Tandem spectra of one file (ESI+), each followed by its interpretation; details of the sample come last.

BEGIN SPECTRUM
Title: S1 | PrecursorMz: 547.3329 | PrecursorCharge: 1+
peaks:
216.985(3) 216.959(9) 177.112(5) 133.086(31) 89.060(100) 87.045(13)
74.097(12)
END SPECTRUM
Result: [M+H]+ of C24H50O13, probably dodecaethylene glycol, OCCOCCOCCOCCOCCOCCOCCOCCOCCOCCOCCOCCO. Likely class: Organooxygen compounds. Confidence 0.83. RT = 3.8 min.
Peaks: 133.086 C6H13O3+ from *CCOCCOCCO; 89.060 C4H9O2+ from *CCOCCO; 87.045 C4H7O2+
Possible structures for C24H50O13 [M+H]+ (probability): 0.83 dodecaethylene glycol, OCCOCCOCCOCCOCCOCCOCCOCCOCCOCCOCCOCCO; 0.17 other

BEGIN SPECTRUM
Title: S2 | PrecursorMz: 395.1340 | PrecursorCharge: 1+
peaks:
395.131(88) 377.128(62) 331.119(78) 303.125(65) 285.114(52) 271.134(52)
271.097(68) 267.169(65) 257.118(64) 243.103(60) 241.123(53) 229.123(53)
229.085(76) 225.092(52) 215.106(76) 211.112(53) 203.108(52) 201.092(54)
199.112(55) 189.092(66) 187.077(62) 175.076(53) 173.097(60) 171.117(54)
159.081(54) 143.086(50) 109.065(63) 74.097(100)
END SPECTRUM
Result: Ion formula C19H23O9+; adduct and structure open. Confidence 0.99. RT = 3.8 min.
Peaks: 395.131 C19H23O9+ precursor; 331.119 C18H19O6+ loss of CH2O2 + H2O; 303.125 C17H19O5+ loss of C2H4O4; 285.114 C17H17O4+ loss of C2H6O5; 271.134 C17H19O3+ loss of C2H4O6; 271.097 C16H15O4+ loss of C3H8O5; 257.118 C16H17O3+ loss of C3H6O6; 243.103 C15H15O3+ loss of C4H8O6; 241.123 C16H17O2+ loss of C3H6O7; 229.123 C15H17O2+ loss of C4H6O7; 225.092 C15H13O2+ loss of C4H10O7; 211.112 C15H15O+ loss of C4H8O8; 203.108 C13H15O2+ loss of C6H8O7; 201.092 C13H13O2+ loss of C6H10O7; 199.112 C14H15O+ loss of C5H8O8; 189.092 C12H13O2+; 187.077 C12H11O2+; 175.076 C11H11O2+; 173.097 C12H13O+; 171.117 C13H15+; 159.081 C11H11O+; 143.086 C11H11+; 109.065 C7H9O+

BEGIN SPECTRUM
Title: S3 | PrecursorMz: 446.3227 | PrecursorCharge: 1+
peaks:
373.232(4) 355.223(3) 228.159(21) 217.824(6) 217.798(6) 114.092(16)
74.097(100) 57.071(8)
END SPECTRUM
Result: C22H44N3O6+; most likely C22H40N2O6 as [M+NH4]+. No structure assigned. This scan alone may not settle the call. Confidence 0.88. RT = 3.8 min.
Peaks: 114.092 C6H12NO+; 74.097 C4H12N+; 57.071 C4H9+
Possible structures for C22H40N2O6 [M+NH4]+ (probability): 0.12 CC(C)(C)OC(=O)CCCCC(=O)NCCCCCC(=O)NCCCCCC(=O)O (in silico); 0.88 other

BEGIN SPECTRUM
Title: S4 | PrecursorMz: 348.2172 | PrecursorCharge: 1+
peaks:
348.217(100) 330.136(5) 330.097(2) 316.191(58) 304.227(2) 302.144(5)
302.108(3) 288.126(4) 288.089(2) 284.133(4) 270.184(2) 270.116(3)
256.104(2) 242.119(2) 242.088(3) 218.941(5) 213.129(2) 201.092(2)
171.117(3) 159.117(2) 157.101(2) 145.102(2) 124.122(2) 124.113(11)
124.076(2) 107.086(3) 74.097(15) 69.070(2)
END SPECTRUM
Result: C20H30NO4+; most likely C20H29NO4 as [M+H]+. No structure assigned. Confidence 0.80. RT = 3.8 min.
Peaks: 348.217 C20H30NO4+ precursor; 316.191 C19H26NO3+ loss of CH4O; 213.129 C15H17O+ loss of C5H13NO3; 171.117 C13H15+ loss of C7H15NO4; 157.101 C12H13+ loss of C8H17NO4; 124.113 C8H14N+; 107.086 C8H11+; 74.097 C4H12N+

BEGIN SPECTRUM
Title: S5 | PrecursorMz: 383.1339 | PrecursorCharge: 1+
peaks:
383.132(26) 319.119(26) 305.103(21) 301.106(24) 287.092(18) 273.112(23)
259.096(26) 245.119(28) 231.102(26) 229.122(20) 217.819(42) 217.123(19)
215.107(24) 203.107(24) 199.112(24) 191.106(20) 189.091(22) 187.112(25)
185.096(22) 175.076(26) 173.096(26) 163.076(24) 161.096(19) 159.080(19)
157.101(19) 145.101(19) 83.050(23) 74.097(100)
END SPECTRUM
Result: Best ion formula, uncertain: C18H23O9+. Confidence 0.78. RT = 3.8 min.
Peaks: 383.132 C18H23O9+ precursor; 319.119 C17H19O6+ loss of CH2O2 + H2O; 305.103 C16H17O6+ loss of C2H6O3; 287.092 C16H15O5+ loss of C2H8O4; 273.112 C16H17O4+ loss of C2H6O5; 245.119 C15H17O3+ loss of C3H6O6; 231.102 C14H15O3+ loss of C4H8O6; 229.122 C15H17O2+ loss of C3H6O7; 217.123 C14H17O2+ loss of C4H6O7; 215.107 C14H15O2+ loss of C4H8O7; 203.107 C13H15O2+ loss of C5H8O7; 199.112 C14H15O+ loss of C4H8O8; 191.106 C12H15O2+ loss of C6H8O7; 187.112 C13H15O+ loss of C5H8O8; 185.096 C13H13O+ loss of C5H10O8; 175.076 C11H11O2+; 173.096 C12H13O+; 163.076 C10H11O2+; 161.096 C11H13O+; 159.080 C11H11O+; 157.101 C12H13+; 145.101 C11H13+; 83.050 C5H7O+
Possible structures for C18H22O9 [M+H]+ (probability): 0.09 CC(=O)OC1CC2(C)C3(CO3)C1OC1C=C(C)C(=O)C(OC(=O)O)C12CO; 0.04 CC(O)C1OC(=O)C=C2C3(C)C(O)C(O)C(O)C4(C)C(=O)OC(C43)C3OC213; 0.87 other

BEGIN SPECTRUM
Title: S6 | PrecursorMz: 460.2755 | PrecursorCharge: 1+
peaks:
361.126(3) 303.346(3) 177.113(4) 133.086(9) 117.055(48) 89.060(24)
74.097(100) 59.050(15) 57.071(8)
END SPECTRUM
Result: Best ion formula, uncertain: C19H42NO11+. Likely class: Carboxylic acids and derivatives. Confidence 0.79. RT = 3.8 min.
Peaks: 133.086 C6H13O3+; 117.055 C5H9O3+; 89.060 C4H9O2+; 59.050 C3H7O+; 57.071 C4H9+

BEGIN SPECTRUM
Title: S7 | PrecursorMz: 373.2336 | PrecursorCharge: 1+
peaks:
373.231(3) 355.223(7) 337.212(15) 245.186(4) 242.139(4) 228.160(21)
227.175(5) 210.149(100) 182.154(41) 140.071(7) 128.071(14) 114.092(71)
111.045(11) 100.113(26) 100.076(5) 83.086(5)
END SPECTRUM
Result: [M+H]+ of C18H32N2O6; a weak lead is O=C(O)CCCCC(=O)NCCCCCCNC(=O)CCCCC(=O)O or something close to it. Likely class: Carboxylic acids and derivatives. Confidence 0.51. RT = 3.9 min.
Peaks: 373.231 C18H33N2O6+ precursor; 355.223 C18H31N2O5+ loss of H2O; 337.212 C18H29N2O4+ loss of 2 H2O; 245.186 C12H25N2O3+ loss of C6H8O3; 242.139 C12H20NO4+ loss of C6H13NO2; 228.160 C12H22NO3+ loss of C6H11NO3; 227.175 C12H23N2O2+ loss of C6H10O4; 210.149 C12H20NO2+ loss of C6H13NO4; 182.154 C11H20NO+ loss of C7H13NO5; 140.071 C7H10NO2+; 128.071 C6H10NO2+; 114.092 C6H12NO+; 111.045 C6H7O2+; 100.113 C6H14N+; 100.076 C5H10NO+; 83.086 C6H11+
Possible structures for C18H32N2O6 [M+H]+ (probability): 0.25 O=C(O)CCCCC(=O)NCCCCCCNC(=O)CCCCC(=O)O; 0.75 other

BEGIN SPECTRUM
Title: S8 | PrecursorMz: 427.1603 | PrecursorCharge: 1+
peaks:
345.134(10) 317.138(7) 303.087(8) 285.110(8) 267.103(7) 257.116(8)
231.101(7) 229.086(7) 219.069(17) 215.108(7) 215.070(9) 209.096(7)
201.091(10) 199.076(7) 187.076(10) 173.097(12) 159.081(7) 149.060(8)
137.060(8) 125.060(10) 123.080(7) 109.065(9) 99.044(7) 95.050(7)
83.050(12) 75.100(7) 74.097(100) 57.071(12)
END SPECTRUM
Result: Ion formula C20H27O10+; adduct and structure open. This scan alone may not settle the call. Some main peaks are unassigned, so the spectrum may be mixed. RT = 3.9 min

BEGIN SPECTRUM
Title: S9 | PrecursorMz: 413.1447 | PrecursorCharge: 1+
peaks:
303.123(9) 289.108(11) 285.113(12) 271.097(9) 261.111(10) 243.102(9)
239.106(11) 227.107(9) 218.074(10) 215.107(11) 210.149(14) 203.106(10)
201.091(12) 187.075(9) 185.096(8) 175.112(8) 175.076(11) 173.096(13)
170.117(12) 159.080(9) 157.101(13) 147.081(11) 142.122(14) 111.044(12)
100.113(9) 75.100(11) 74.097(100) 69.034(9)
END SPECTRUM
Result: Ion formula C19H25O10+; adduct and structure open. This scan alone may not settle the call. Some main peaks are unassigned, so the spectrum may be mixed. RT = 3.9 min

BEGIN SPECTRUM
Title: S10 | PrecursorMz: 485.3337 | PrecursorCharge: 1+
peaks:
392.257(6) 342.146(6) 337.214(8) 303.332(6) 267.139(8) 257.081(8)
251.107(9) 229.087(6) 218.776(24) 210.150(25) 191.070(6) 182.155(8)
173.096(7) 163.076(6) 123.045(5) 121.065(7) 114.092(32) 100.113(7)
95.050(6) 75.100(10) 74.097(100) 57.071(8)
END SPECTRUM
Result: C24H45N4O6+; most likely C24H44N4O6 as [M+H]+. No structure assigned. This scan alone may not settle the call. Confidence 0.91. RT = 3.9 min.
Peaks: 392.257 C21H34N3O4+ loss of C3H11NO2; 337.214 C18H29N2O4+ loss of C6H16N2O2; 257.081 C15H13O4+; 251.107 C17H15O2+; 229.087 C14H13O3+; 210.150 C12H20NO2+; 182.155 C11H20NO+; 173.096 C12H13O+; 163.076 C10H11O2+; 123.045 C7H7O2+; 121.065 C8H9O+; 114.092 C6H12NO+; 100.113 C6H14N+; 95.050 C6H7O+; 74.097 C4H12N+; 57.071 C4H9+

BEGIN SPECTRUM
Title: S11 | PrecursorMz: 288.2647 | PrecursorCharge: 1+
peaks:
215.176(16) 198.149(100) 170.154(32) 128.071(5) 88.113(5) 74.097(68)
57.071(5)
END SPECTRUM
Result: Ranked ion formulas (unconfirmed): C15H34N3O2+, score 0.59. Top candidate: [M+H]+ of C15H33N3O2. Assuming C15H34N3O2+: fragment formulas: 215.176 C11H23N2O2+, 170.154 C10H20NO+, 128.071 C6H10NO2+, 88.113 C5H14N+, 74.097 C4H12N+, 57.071 C4H9+. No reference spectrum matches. RT = 4.0 min

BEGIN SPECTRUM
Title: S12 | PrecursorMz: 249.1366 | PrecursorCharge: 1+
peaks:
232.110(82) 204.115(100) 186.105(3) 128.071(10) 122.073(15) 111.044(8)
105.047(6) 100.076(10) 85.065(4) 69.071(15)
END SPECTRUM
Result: C11H22ClN2O2+; most likely C11H21ClN2O2 as [M+H]+. No structure assigned. Likely class: Fatty Acyls. Confidence 0.89. RT = 4.0 min.
Peaks: 232.110 C11H19ClNO2+ loss of NH3; 204.115 C10H19ClNO+ loss of CH3NO; 128.071 C6H10NO2+ loss of C5H12ClN; 122.073 C5H13ClN+ loss of C6H9NO2; 111.044 C6H7O2+ loss of C5H15ClN2; 105.047 C5H10Cl+ loss of C6H12N2O2; 100.076 C5H10NO+ loss of C6H12ClNO; 69.071 C5H9+ loss of C6H13ClN2O2
Possible structures for C11H21ClN2O2 [M+H]+ (probability): 0.21 NC(=O)CCCCC(=O)NCCCCCCl (in silico); 0.79 other

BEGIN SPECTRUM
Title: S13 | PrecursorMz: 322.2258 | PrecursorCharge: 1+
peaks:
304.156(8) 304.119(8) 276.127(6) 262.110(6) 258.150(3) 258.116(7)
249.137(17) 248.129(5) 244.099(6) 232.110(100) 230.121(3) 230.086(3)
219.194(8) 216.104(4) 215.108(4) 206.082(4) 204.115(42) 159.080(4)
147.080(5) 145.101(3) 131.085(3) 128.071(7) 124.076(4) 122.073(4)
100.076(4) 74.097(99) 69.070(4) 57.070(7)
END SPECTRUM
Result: Fragments with one fitting formula: 74.097 C4H12N+, 57.070 C4H9+. No formula scored well. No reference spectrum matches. RT = 4.0 min

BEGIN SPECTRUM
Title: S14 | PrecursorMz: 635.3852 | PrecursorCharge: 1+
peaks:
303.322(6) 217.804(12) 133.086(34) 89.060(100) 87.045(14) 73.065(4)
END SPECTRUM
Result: [M+H]+ of C28H58O15, probably HO-PEG14-OH, OCCOCCOCCOCCOCCOCCOCCOCCOCCOCCOCCOCCOCCOCCO. Likely class: Organooxygen compounds. Confidence 0.82. RT = 4.1 min.
Peaks: 133.086 C6H13O3+ from *CCOCCOCCO; 89.060 C4H9O2+ from *CCOCCO; 87.045 C4H7O2+
Possible structures for C28H58O15 [M+H]+ (probability): 0.82 HO-PEG14-OH, OCCOCCOCCOCCOCCOCCOCCOCCOCCOCCOCCOCCOCCOCCO; 0.18 other

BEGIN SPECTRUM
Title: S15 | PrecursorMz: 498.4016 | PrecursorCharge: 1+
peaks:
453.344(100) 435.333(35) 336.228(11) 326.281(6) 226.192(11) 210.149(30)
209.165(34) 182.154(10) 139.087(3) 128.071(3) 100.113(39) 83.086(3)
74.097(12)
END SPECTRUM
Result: Mass differences fit C2H7N to 453.344. Fragments with one fitting formula: 100.113 C6H14N+, 74.097 C4H12N+. No formula scored well. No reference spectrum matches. RT = 4.1 min

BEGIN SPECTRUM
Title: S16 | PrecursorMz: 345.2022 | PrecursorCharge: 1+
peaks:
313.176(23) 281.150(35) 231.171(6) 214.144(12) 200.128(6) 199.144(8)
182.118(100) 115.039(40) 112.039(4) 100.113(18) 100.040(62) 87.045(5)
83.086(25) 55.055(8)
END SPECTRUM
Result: [M+H]+ of C16H28N2O6; best candidate, uncertain: COC(=O)CCC(=O)NCCCCCCNC(=O)CCC(=O)OC. Confidence 0.70. RT = 4.1 min.
Peaks: 313.176 C15H25N2O5+ loss of CH4O; 281.150 C14H21N2O4+ loss of C2H8O2; 231.171 C11H23N2O3+ loss of C5H6O3; 214.144 C11H20NO3+ loss of C5H9NO3; 200.128 C10H18NO3+ loss of C6H11NO3; 199.144 C10H19N2O2+ loss of C6H10O4; 182.118 C10H16NO2+ loss of C6H13NO4; 115.039 C5H7O3+; 100.113 C6H14N+; 100.040 C4H6NO2+; 87.045 C4H7O2+; 83.086 C6H11+; 55.055 C4H7+
Possible structures for C16H28N2O6 [M+H]+ (probability): 0.70 COC(=O)CCC(=O)NCCCCCCNC(=O)CCC(=O)OC; 0.30 other

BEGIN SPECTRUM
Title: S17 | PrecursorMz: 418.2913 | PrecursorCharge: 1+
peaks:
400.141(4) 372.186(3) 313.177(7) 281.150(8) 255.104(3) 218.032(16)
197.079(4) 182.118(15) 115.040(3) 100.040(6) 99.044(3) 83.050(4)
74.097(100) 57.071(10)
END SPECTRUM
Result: Best ion formula, uncertain: C20H40N3O6+. This ion alone may not settle the call. Confidence 0.82. RT = 4.1 min.
Peaks: 182.118 C10H16NO2+; 100.040 C4H6NO2+; 74.097 C4H12N+; 57.071 C4H9+

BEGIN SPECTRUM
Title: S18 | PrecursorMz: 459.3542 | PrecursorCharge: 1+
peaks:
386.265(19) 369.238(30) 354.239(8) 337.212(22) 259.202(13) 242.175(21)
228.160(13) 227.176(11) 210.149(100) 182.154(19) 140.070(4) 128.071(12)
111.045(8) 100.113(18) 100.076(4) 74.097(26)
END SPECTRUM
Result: Fragments with one fitting formula: 128.071 C6H10NO2+, 111.045 C6H7O2+, 100.113 C6H14N+, 74.097 C4H12N+. Ranked ion formulas (unconfirmed): C23H47N4O5+, score 0.18. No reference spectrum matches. RT = 4.1 min

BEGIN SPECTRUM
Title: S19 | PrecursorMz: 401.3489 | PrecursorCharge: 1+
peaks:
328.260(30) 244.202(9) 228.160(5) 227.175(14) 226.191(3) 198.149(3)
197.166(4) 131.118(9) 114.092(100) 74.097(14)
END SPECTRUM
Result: Fragments with one fitting formula: 131.118 C6H15N2O+, 114.092 C6H12NO+, 74.097 C4H12N+. Ranked ion formulas (unconfirmed): C21H45N4O3+, score 0.15. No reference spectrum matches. RT = 4.1 min

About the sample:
Source given for the study: environmental samples
Instrument: Q Exactive HF
Preparation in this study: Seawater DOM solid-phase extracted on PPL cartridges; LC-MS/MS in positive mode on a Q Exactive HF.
Sample metadata: method: LC-MS/MS positive mode, Q Exactive HF; material: seawater dissolved organic matter; setting: incubation experiment E2; extract: PPL solid-phase extraction
Project: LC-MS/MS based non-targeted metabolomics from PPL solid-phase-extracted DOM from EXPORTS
